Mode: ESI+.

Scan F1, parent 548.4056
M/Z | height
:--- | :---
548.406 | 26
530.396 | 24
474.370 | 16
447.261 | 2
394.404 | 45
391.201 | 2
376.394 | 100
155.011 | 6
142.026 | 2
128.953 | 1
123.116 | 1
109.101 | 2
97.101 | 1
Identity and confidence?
Likely the lipid LPE O-24:2 (C29H58NO6P, [M+H]+). A better scan would help confirm this. Eluted at 41.4 min.
Peak assignments: m/z 155.011 C3H8O5P+; m/z 376.394 C26H50N+; m/z 394.404 C26H52NO+; m/z 474.370 C26H53NO4P+ (C3H6O2 lost); m/z 530.396 C29H57NO5P+ (H2O lost); m/z 548.406 precursor

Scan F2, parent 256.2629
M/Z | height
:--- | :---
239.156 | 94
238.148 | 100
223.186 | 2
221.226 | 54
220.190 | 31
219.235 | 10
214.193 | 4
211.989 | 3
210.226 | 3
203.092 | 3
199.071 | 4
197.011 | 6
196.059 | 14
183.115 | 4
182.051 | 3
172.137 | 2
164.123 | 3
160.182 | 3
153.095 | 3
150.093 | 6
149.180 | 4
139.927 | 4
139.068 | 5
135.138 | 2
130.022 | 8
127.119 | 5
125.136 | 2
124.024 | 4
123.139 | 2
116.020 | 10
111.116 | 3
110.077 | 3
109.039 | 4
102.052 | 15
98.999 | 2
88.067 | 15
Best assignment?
Ion formula probably C16H34NO+. Some main peaks are unassigned, so the spectrum may be mixed. Eluted at 40.9 min.

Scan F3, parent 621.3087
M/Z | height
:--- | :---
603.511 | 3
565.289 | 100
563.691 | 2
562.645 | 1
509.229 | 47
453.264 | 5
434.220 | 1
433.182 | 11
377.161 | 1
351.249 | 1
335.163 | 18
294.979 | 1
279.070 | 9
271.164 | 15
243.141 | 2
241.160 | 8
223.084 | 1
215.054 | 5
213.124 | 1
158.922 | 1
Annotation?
The ion is C33H51O7P2+. A better scan would help confirm this. Eluted at 41.1 min.

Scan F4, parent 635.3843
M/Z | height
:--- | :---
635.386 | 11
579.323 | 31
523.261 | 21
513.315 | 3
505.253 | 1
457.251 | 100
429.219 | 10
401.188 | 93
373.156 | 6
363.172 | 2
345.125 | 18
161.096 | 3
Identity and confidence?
Candidate ion formulas, none certain: C39H56O5P+, score 0.46. Neutral losses: C4H8 to 579.323. Eluted at 40.8 min.

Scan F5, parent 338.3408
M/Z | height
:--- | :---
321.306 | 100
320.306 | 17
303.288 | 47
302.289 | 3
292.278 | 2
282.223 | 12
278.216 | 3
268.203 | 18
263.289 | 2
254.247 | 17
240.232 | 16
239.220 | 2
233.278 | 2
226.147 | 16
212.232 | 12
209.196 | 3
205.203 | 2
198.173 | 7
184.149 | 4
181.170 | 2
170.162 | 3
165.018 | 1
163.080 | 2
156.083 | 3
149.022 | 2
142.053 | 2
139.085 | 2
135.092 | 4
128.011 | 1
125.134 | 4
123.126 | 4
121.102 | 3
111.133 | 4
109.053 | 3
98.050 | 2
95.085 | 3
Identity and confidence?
Ion formula probably C22H44NO+. A better scan would help confirm this. Eluted at 41.3 min.

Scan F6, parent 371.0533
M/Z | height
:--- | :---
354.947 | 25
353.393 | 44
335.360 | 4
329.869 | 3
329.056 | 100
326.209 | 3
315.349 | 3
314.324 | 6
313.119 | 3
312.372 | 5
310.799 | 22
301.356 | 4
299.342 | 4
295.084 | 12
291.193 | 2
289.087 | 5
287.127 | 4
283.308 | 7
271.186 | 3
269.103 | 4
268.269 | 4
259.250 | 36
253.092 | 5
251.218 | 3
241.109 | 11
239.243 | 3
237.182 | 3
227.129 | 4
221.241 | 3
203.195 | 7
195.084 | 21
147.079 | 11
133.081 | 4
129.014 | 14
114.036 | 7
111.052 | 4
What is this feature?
Reads as metal adduct ion. A better scan would help confirm this. Eluted at 41.0 min.

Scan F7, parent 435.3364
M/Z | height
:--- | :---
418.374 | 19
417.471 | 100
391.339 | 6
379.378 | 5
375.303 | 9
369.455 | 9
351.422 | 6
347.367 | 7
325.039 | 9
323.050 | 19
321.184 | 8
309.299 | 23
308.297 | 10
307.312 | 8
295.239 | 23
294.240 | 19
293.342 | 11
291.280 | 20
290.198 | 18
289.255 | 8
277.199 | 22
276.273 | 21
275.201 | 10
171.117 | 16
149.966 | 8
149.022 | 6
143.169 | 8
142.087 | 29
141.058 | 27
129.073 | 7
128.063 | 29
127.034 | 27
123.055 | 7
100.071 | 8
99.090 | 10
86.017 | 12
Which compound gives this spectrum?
Fragments with one fitting formula: 171.117 C13H15+, 142.087 C7H12NO2+. Eluted at 41.5 min.

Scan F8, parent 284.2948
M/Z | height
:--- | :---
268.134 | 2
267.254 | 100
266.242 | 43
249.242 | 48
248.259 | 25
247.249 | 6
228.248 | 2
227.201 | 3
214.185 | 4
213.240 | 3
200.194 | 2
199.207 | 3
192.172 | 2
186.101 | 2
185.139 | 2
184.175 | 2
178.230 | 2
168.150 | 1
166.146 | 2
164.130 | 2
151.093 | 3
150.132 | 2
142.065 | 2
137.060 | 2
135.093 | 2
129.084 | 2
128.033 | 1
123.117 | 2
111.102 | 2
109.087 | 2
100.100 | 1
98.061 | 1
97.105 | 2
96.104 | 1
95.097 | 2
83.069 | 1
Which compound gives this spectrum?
Ion formula probably C18H38NO+. A better scan would help confirm this. Some main peaks are unassigned, so the spectrum may be mixed. Eluted at 41.4 min.

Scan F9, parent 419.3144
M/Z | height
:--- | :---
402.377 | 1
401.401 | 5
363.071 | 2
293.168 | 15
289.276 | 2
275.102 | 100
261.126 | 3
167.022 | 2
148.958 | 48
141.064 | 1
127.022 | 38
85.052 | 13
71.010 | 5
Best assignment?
Ion formula probably C26H43O4+. A better scan would help confirm this. Some main peaks are unassigned, so the spectrum may be mixed. Eluted at 40.9 min.

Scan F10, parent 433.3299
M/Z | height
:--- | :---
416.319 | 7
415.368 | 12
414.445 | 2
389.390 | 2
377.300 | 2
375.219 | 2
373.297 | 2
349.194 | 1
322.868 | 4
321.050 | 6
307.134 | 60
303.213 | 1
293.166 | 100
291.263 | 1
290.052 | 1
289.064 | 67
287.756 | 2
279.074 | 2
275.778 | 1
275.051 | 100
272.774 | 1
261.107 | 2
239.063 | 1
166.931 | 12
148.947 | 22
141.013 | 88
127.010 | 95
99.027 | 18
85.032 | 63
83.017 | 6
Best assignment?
Ion formula probably C27H45O4+. A better scan would help confirm this. Some main peaks are unassigned, so the spectrum may be mixed. Eluted at 41.0 min.

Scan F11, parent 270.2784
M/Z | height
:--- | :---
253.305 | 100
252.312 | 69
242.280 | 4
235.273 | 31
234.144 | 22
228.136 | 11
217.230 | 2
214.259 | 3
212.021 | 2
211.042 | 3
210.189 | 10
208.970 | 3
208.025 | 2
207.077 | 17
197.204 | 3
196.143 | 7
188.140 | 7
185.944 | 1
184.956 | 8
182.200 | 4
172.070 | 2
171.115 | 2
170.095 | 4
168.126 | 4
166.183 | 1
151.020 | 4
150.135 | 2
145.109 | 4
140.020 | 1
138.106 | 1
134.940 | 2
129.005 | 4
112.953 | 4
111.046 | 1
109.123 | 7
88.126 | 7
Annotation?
Ion formula probably C17H36NO+. Some main peaks are unassigned, so the spectrum may be mixed. Eluted at 41.5 min.

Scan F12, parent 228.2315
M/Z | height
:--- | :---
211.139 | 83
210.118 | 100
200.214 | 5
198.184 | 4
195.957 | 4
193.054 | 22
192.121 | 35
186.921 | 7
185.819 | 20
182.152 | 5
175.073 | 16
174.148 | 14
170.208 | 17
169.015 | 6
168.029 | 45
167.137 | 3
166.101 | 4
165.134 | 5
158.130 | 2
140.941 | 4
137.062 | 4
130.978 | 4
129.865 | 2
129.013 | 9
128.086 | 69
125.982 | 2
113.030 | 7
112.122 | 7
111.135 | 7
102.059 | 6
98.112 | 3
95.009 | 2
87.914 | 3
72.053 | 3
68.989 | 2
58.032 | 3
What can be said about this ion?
Ion formula probably C14H30NO+. A better scan would help confirm this. Some main peaks are unassigned, so the spectrum may be mixed. Eluted at 40.8 min.

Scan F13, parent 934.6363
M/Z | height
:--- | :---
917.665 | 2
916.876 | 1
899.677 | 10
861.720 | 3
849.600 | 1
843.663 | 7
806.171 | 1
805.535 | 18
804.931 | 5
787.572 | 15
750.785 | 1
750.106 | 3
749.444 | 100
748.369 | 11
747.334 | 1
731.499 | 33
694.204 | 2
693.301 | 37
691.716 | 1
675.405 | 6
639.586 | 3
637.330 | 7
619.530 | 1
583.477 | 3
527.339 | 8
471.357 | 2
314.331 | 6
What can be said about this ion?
Ion formula probably C56H88NO10+. A better scan would help confirm this. Eluted at 40.9 min.

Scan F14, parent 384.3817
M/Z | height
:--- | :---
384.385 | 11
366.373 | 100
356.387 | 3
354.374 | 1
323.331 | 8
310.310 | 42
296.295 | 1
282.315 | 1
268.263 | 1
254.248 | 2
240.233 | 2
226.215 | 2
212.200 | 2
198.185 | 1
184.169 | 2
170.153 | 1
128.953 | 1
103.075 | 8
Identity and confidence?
Tentatively the lipid NAE 22:0 (C24H49NO2, [M+H]+). Eluted at 41.2 min.
Peak assignments: m/z 103.075 C5H11O2+; m/z 310.310 C20H40NO+ (C4H10O lost); m/z 323.331 C22H43O+ (C2H7NO lost); m/z 366.373 C24H48NO+ (H2O lost); m/z 384.385 precursor

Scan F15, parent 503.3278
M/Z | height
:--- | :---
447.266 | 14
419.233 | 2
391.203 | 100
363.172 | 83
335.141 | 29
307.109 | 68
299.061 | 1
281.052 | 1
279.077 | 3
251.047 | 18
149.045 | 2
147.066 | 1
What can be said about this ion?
Tentatively bis(2,4-ditert-butylphenyl) ethyl phosphate, CCOP(=O)(Oc1ccc(C(C)(C)C)cc1C(C)(C)C)Oc1ccc(C(C)(C)C)cc1C(C)(C)C (C30H47O4P, [M+H]+). Likely class: Organic phosphoric acids and derivatives. Eluted at 41.3 min.
Structure candidates for C30H47O4P [M+H]+, most likely first: 65% bis(2,4-ditert-butylphenyl) ethyl phosphate, CCOP(=O)(Oc1ccc(C(C)(C)C)cc1C(C)(C)C)Oc1ccc(C(C)(C)C)cc1C(C)(C)C; 35% other
Peak assignments: m/z 251.047 C12H12O4P+; m/z 307.109 C16H20O4P+; m/z 335.141 C18H24O4P+; m/z 363.172 C20H28O4P+; m/z 391.203 C22H32O4P+; m/z 447.266 C26H40O4P+ (C4H8 lost)

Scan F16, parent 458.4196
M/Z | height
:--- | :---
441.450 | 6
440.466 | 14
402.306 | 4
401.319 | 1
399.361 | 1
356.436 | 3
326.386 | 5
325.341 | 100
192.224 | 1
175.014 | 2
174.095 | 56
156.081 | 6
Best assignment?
The ion is C27H56NO4+. A better scan would help confirm this. Some main peaks are unassigned, so the spectrum may be mixed. Eluted at 41.6 min.

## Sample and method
Species: Homo sapiens
MS platform: LTQ Orbitrap Velos
Method: lipidomics, positive mode
Time: 18 hours
Treatment: MERS-CoV delta4b mutant infection
Material: Calu-3 2B4 cells
Project: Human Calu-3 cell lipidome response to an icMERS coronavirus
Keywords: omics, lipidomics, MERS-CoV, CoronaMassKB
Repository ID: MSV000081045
